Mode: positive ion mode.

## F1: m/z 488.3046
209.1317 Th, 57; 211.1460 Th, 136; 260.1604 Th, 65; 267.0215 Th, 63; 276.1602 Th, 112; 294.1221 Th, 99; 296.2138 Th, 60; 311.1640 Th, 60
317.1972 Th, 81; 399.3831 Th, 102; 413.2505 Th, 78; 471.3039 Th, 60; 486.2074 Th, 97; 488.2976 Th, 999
[M+Na]+ of C26H43NO6; a weak lead is glycocholic acid, CC(CCC(=O)NCC(=O)O)C1CCC2C3C(O)CC4CC(O)CCC4(C)C3CC(O)C12C or something close to it. A better scan would help confirm this. Retention time: 3.6 min.
Candidates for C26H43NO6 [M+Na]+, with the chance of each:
  CC(CCC(=O)NCC(=O)O)C1CCC2C3(O)CCC4CC(O)CCC4(C)C3CC(O)C12C (0.09)
  glycocholic acid, CC(CCC(=O)NCC(=O)O)C1CCC2C3C(O)CC4CC(O)CCC4(C)C3CC(O)C12C (0.07)
  glycohyocholic acid, CC(CCC(=O)NCC(=O)O)C1CCC2C3C(O)C(O)C4CC(O)CCC4(C)C3CCC12C (0.05)
  CC(CCC(=O)NCC(=O)O)C1CCC2C3CC(O)C4CC(O)CCC4(C)C3CC(O)C12C (0.04)
  other (0.75)

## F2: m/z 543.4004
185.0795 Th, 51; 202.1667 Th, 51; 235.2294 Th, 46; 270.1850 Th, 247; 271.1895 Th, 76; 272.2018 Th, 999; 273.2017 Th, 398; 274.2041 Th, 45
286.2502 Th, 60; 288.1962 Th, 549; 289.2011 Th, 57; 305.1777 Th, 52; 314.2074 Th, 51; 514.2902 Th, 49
Ion formula probably C36H51N2O2+. Retention time: 4.5 min.

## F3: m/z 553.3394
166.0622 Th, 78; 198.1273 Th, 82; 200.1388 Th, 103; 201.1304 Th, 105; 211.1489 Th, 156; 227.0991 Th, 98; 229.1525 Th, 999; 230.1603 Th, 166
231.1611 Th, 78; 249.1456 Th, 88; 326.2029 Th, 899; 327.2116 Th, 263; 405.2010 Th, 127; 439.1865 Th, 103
[M+H]+ of C26H44N6O7; a weak lead is CCC(C)C(NC(=O)C(N)CC(N)=O)C(=O)N1CCCC1C(=O)N1CCCC1C(=O)NC(CC(C)C)C(=O)O or something close to it. Class: Polypeptides. A better scan would help confirm this. Retention time: 2.6 min.
Candidates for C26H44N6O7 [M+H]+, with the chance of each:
  CCC(C)C(NC(=O)C(N)CC(N)=O)C(=O)N1CCCC1C(=O)N1CCCC1C(=O)NC(CC(C)C)C(=O)O (0.28)
  CCC(C)C(NC(=O)C1CCCN1C(=O)C1CCCN1C(=O)C(NC(=O)C(N)CC(N)=O)C(C)CC)C(=O)O (in silico) (0.08)
  other (0.64)

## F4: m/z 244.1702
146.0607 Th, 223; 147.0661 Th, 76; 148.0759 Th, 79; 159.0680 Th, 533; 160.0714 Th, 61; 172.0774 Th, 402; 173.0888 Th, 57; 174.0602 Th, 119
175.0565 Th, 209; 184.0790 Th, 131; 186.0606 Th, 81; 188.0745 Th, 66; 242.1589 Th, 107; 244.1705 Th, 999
Ion C16H22NO+, likely [M+H]+ of C16H21NO; structure open. Retention time: 3.6 min.
Candidates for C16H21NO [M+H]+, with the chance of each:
  HHQ, CCCCCCCc1cc(=O)c2ccccc2[nH]1 (0.08)
  2-(5-methylhexyl)-1H-quinolin-4-one, CC(C)CCCCc1cc(=O)c2ccccc2[nH]1 (0.04)
  other (0.88)

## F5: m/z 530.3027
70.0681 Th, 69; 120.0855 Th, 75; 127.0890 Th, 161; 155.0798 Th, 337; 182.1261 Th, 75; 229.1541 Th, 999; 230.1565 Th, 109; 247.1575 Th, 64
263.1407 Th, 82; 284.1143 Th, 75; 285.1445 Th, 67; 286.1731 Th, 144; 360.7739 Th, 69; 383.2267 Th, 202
[M+H]+ of C27H39N5O6; a weak lead is CCC(C)C(NC(=O)C1CCCN1C(=O)CNC(=O)C1CCCN1C(=O)C(N)Cc1ccccc1)C(=O)O or something close to it. A better scan would help confirm this. Retention time: 2.5 min.
Candidates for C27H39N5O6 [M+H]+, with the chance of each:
  CCC(C)C(NC(=O)C1CCCN1C(=O)CNC(=O)C1CCCN1C(=O)C(N)Cc1ccccc1)C(=O)O (0.29)
  CC(C)CC(NC(=O)C1CCCN1C(=O)CNC(=O)C1CCCN1C(=O)C(N)Cc1ccccc1)C(=O)O (in silico) (0.07)
  CCC(C)C(NC(=O)C1CCCN1C(=O)C(Cc1ccccc1)NC(=O)C1CCCN1C(=O)CN)C(=O)O (0.03)
  other (0.61)

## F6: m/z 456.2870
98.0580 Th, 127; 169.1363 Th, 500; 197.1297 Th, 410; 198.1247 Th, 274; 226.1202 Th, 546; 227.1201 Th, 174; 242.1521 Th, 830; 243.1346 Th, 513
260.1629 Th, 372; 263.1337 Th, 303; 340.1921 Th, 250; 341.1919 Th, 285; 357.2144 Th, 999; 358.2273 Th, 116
Ion C21H38N5O6+, likely [M+H]+ of C21H37N5O6; structure open. A better scan would help confirm this. Retention time: 2.4 min.
Candidates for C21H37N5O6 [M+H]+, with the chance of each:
  CC(C)CC(NC(=O)C(CCC(N)=O)NC(=O)C1CCCN1C(=O)C(N)C(C)C)C(=O)O (in silico) (0.09)
  CCC(C)C(NC(=O)C(CCC(N)=O)NC(=O)C1CCCN1C(=O)C(N)C(C)C)C(=O)O (in silico) (0.03)
  other (0.88)

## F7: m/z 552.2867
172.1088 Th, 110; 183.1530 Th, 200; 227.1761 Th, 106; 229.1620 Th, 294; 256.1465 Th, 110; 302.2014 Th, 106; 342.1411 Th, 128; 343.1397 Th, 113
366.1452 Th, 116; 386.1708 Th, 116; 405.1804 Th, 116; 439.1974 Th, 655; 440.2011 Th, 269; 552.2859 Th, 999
Ion formula probably C27H39N5NaO6+. A better scan would help confirm this. Retention time: 2.9 min.
Candidates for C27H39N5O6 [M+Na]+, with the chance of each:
  CC(C)CC(NC(=O)C1CCCN1C(=O)C(Cc1ccccc1)NC(=O)C1CCCN1C(=O)CN)C(=O)O (0.04)
  CCC(C)C(NC(=O)C1CCCN1C(=O)C(Cc1ccccc1)NC(=O)C1CCCN1C(=O)CN)C(=O)O (0.03)
  CCC(C)C(NC(=O)C1CCCN1C(=O)C(Cc1ccccc1)NC(=O)CNC(=O)C1CCCN1)C(=O)O (in silico) (0.03)
  other (0.90)

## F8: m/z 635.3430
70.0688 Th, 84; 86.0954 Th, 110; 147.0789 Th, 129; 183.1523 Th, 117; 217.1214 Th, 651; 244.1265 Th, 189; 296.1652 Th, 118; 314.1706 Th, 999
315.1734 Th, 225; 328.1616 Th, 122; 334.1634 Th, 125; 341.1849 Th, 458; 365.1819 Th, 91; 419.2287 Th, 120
Ion formula probably C30H47N6O9+. A better scan would help confirm this. Retention time: 2.4 min.

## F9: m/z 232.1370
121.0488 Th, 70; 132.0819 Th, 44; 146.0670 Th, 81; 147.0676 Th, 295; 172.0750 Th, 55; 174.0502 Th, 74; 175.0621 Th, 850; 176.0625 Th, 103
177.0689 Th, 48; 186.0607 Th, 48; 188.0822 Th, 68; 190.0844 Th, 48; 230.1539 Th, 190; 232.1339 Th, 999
Ion C14H18NO2+, likely [M+H]+ of C14H17NO2; structure open. Retention time: 3.5 min.

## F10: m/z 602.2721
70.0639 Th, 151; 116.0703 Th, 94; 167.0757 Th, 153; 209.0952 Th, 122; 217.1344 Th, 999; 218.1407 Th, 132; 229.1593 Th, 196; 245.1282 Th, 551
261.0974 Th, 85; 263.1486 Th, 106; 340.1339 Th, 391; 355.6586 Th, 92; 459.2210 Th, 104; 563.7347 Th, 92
Ion C29H40N5O7S+, likely [M+H]+ of C29H39N5O7S; structure open. A better scan would help confirm this. Retention time: 3.0 min.
Candidates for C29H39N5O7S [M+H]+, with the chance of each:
  CSCCC(NC(=O)C1CCC(=O)N1)C(=O)N1CCCC1C(=O)NC(Cc1ccccc1)C(=O)N1CCCC1C(=O)O (in silico) (0.16)
  other (0.84)

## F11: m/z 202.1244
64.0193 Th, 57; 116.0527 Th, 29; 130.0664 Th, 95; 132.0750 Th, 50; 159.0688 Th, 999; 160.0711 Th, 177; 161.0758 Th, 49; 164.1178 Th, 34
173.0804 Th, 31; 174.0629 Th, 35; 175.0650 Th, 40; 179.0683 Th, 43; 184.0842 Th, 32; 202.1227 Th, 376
Ion C13H16NO+, likely [M+H]+ of C13H15NO; structure open. A better scan would help confirm this. Retention time: 2.8 min.
Candidates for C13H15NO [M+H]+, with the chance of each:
  2-butyl-1H-quinolin-4-one, CCCCc1cc(=O)c2ccccc2[nH]1 (0.46)
  2-(2-methylpropyl)-1H-quinolin-4-one, CC(C)Cc1cc(=O)c2ccccc2[nH]1 (0.04)
  other (0.50)

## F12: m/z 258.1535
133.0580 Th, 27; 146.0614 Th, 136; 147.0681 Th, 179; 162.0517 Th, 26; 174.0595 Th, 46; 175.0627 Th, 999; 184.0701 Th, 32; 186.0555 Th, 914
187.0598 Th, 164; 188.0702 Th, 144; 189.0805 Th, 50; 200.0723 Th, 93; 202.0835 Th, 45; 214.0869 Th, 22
Probably not a sample metabolite as such: calcium adduct ion, CaC13H25NNa+. Retention time: 4.3 min.

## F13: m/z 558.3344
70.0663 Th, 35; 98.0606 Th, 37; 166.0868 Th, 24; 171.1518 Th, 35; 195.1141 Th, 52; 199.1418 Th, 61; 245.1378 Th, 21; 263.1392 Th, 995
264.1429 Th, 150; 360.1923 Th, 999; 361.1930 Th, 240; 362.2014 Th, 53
[M+H]+ of C29H43N5O6; probably CC(C)C(N)C(=O)NC(C(=O)N1CCCC1C(=O)N1CCCC1C(=O)NC(Cc1ccccc1)C(=O)O)C(C)C or a near isomer. Class: Polypeptides. Retention time: 2.7 min.
Candidates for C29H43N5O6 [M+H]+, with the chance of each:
  CC(C)C(N)C(=O)NC(C(=O)N1CCCC1C(=O)N1CCCC1C(=O)NC(Cc1ccccc1)C(=O)O)C(C)C (0.78)
  other (0.22)

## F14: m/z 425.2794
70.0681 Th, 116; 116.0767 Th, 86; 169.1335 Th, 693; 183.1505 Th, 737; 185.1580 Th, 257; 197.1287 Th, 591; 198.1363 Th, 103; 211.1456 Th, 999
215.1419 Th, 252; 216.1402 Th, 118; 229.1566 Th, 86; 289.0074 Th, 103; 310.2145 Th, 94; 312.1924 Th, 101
Ion C21H37N4O5+, likely [M+H]+ of C21H36N4O5; structure open. A better scan would help confirm this. Retention time: 2.4 min.
Candidates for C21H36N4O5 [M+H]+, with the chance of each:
  CC(C)CC(N)C(=O)N1CCCC1C(=O)NC(C(=O)N1CCCC1C(=O)O)C(C)C (in silico) (0.12)
  CCC(C)C(N)C(=O)N1CCCC1C(=O)NC(C(=O)N1CCCC1C(=O)O)C(C)C (in silico) (0.04)
  other (0.84)

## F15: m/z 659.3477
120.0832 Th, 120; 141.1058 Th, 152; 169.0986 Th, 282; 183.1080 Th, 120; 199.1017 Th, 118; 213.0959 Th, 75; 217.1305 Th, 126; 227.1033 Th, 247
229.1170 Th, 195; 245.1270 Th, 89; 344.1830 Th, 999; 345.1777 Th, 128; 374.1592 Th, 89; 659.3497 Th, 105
Ion C32H47N6O9+, likely [M+H]+ of C32H46N6O9; structure open. Class: Carboxylic acids and derivatives. A better scan would help confirm this. Retention time: 2.6 min.
Candidates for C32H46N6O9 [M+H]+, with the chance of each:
  CC(N)C(=O)N1CCCC1C(=O)NC(Cc1ccccc1)C(=O)N1CCCC1C(=O)NC(CCC(=O)O)C(=O)NC(C(=O)O)C(C)C (in silico) (0.20)
  other (0.80)

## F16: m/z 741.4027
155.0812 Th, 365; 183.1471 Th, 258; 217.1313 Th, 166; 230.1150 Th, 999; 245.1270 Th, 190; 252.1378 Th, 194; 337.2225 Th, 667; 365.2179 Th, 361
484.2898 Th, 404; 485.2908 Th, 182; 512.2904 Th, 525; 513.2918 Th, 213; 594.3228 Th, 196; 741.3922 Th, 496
[M+H]+ of C36H52N8O9; a weak lead is CCC(C)C(NC(=O)C1CCCN1C(=O)CNC(=O)C1CCCN1C(=O)C(N)Cc1ccccc1)C(=O)N1CCCC1C(=O)NC(CC(N)=O)C(=O)O or something close to it. Retention time: 2.7 min.
Candidates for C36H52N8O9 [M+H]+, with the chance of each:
  CCC(C)C(NC(=O)C1CCCN1C(=O)CNC(=O)C1CCCN1C(=O)C(N)Cc1ccccc1)C(=O)N1CCCC1C(=O)NC(CC(N)=O)C(=O)O (0.64)
  CC(C)CC(NC(=O)C1CCCN1C(=O)CNC(=O)C1CCCN1C(=O)C(N)Cc1ccccc1)C(=O)N1CCCC1C(=O)NC(CC(N)=O)C(=O)O (in silico) (0.03)
  other (0.33)

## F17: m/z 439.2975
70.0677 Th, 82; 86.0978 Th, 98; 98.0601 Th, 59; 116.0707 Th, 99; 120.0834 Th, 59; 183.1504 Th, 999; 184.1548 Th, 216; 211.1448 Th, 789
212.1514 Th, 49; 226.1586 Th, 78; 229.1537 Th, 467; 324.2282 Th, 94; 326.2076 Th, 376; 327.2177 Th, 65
Ion C22H39N4O5+, likely [M+H]+ of C22H38N4O5; structure open. A better scan would help confirm this. Retention time: 2.7 min.

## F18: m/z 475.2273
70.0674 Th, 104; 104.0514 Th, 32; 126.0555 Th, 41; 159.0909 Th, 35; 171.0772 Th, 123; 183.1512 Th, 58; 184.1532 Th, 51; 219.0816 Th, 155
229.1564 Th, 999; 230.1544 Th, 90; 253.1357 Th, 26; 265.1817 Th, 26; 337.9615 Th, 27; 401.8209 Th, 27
Ion formula probably C20H35N4O7S+. A better scan would help confirm this. Retention time: 2.4 min.

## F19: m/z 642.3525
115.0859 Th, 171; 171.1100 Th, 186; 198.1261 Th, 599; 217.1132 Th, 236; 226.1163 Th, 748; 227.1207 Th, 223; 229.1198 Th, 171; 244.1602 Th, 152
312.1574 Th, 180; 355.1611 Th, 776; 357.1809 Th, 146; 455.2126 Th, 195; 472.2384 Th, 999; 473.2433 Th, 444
Ion C28H48N7O10+, likely [M+H]+ of C28H47N7O10; structure open. A better scan would help confirm this. Retention time: 2.4 min.

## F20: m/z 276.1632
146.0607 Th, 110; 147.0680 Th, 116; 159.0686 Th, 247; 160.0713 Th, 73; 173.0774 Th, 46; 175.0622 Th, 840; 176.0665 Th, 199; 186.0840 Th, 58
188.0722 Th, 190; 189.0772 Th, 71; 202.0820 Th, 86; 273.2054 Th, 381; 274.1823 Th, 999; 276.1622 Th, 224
Ion formula probably C16H22NO3+. A better scan would help confirm this. Retention time: 4.3 min.

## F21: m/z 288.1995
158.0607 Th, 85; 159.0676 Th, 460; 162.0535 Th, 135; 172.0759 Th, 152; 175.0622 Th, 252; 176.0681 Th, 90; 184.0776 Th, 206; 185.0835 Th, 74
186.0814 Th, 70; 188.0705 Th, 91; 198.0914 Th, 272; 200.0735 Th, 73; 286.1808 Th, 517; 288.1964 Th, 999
Ion formula probably C18H26NO2+. Retention time: 4.0 min.

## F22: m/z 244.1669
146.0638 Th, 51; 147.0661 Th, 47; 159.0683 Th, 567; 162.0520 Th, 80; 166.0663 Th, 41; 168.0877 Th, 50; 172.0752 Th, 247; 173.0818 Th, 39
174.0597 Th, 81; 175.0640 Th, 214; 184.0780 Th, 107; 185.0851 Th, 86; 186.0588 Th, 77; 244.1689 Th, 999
Ion C16H22NO+, likely [M+H]+ of C16H21NO; structure open. Class: Quinolines and derivatives. Retention time: 3.6 min.

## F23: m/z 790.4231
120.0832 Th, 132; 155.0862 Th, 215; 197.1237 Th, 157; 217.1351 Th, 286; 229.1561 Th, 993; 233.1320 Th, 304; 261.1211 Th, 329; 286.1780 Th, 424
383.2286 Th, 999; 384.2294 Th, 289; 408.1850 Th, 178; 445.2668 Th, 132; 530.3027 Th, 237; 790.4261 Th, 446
[M+H]+ of C41H55N7O9; a weak lead is CCC(C)C(NC(=O)C1CCCN1C(=O)CNC(=O)C1CCCN1C(=O)C(Cc1ccccc1)NC(=O)C1CCCN1C(=O)C(N)Cc1ccc(O)cc1)C(=O)O or something close to it. Retention time: 2.9 min.
Candidates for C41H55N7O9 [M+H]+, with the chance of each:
  CCC(C)C(NC(=O)C1CCCN1C(=O)CNC(=O)C1CCCN1C(=O)C(Cc1ccccc1)NC(=O)C1CCCN1C(=O)C(N)Cc1ccc(O)cc1)C(=O)O (0.64)
  other (0.36)

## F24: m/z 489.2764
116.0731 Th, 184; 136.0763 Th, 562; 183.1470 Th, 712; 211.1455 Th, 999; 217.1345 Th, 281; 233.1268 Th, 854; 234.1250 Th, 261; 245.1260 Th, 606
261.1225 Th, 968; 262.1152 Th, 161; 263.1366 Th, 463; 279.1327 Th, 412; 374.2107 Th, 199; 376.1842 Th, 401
[M+H]+ of C25H36N4O6; a weak lead is CC(C)CC(N)C(=O)N1CCCC1C(=O)NC(Cc1ccc(O)cc1)C(=O)N1CCCC1C(=O)O or something close to it. Class: Polypeptides. A better scan would help confirm this. Retention time: 2.5 min.
Candidates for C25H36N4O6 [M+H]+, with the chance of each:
  CC(C)CC(N)C(=O)N1CCCC1C(=O)NC(Cc1ccc(O)cc1)C(=O)N1CCCC1C(=O)O (0.27)
  CCC(C)C(N)C(=O)N1CCCC1C(=O)NC(Cc1ccc(O)cc1)C(=O)N1CCCC1C(=O)O (in silico) (0.04)
  other (0.69)

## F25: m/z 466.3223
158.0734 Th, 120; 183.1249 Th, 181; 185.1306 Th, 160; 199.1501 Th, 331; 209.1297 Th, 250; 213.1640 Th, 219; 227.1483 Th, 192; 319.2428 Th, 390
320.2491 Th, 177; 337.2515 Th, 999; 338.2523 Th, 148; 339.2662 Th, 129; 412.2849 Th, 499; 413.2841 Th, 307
Ion formula probably C26H44NO6+. Retention time: 3.6 min.

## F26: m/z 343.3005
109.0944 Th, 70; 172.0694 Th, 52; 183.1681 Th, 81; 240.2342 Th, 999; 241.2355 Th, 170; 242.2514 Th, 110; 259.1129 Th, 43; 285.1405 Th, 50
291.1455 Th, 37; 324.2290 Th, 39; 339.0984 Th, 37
Ion formula probably C19H39N2O3+. A better scan would help confirm this. Retention time: 3.9 min.

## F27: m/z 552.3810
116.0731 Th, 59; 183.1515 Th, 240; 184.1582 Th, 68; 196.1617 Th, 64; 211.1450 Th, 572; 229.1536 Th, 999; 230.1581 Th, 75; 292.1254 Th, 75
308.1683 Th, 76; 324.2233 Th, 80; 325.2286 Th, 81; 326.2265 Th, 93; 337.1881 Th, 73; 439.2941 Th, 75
Ion formula probably C28H50N5O6+. Retention time: 3.0 min.
Candidates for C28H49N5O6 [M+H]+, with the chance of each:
  CCC(C)C(N)C(=O)N1CCCC1C(=O)NC(C(=O)N1CCCC1C(=O)NC(C(=O)O)C(C)CC)C(C)CC (in silico) (0.13)
  other (0.87)

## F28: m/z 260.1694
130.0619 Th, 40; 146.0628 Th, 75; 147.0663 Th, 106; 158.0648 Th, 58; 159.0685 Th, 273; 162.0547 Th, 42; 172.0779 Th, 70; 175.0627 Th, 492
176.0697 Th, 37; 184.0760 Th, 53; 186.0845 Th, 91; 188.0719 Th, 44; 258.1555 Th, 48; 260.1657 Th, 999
Probably not a sample metabolite as such: calcium adduct ion, CaC15H26N+. Retention time: 3.5 min.

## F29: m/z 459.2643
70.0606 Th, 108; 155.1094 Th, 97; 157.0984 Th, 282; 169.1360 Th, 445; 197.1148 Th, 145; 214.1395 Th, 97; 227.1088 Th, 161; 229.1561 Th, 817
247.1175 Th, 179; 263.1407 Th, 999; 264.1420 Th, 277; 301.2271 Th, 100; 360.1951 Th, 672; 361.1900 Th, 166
Ion formula probably C24H35N4O5+. A better scan would help confirm this. Retention time: 2.4 min.
Candidates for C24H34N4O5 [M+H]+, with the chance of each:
  CC(C)C(N)C(=O)N1CCCC1C(=O)N1CCCC1C(=O)NC(Cc1ccccc1)C(=O)O (in silico) (0.08)
  CC(C)C(NC(=O)C1CCCN1)C(=O)N1CCCC1C(=O)NC(Cc1ccccc1)C(=O)O (in silico) (0.04)
  CC(C)C(N)C(=O)N1CCCC1C(=O)NC(Cc1ccccc1)C(=O)N1CCCC1C(=O)O (in silico) (0.03)
  other (0.85)

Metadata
Source: Pseudomonas aeruginosa
Mass spectrometer: microTOF LC
Genotype: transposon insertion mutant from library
Strain: PA14
Extract: ethyl acetate/methanol
Data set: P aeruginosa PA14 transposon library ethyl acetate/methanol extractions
